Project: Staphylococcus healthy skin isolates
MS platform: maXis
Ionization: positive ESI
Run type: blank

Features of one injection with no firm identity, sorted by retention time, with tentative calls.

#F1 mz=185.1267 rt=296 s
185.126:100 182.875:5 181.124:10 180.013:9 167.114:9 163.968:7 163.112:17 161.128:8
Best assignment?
Ion formula probably C9H17N2O2+. A better scan would help confirm this.

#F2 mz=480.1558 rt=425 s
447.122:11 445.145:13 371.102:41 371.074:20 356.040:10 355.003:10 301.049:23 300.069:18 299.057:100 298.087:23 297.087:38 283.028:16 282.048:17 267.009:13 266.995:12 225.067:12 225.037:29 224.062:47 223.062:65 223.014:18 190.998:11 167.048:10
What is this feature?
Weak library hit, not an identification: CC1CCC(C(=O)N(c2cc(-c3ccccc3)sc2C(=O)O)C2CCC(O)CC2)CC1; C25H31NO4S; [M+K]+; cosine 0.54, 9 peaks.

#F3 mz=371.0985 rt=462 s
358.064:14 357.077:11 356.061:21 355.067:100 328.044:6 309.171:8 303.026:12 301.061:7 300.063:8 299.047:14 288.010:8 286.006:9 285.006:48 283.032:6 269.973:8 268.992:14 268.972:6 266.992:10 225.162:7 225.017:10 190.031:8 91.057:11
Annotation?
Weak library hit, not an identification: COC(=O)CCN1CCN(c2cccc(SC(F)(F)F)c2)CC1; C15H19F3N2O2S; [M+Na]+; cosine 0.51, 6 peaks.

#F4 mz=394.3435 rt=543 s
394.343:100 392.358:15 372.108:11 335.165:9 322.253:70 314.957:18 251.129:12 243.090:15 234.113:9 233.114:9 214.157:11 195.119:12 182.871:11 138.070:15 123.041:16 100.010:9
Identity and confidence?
Tentative formulas, best first: C28H44N+ (27% of fragment height).

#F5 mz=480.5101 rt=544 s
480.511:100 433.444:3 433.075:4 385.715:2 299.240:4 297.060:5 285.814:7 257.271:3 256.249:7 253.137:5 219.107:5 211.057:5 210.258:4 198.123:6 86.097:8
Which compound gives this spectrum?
Ion formula probably C32H66NO+. A better scan would help confirm this.

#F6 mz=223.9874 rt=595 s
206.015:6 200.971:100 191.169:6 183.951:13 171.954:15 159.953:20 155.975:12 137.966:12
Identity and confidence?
Reads as inorganic or metal-containing ion. A better scan would help confirm this.
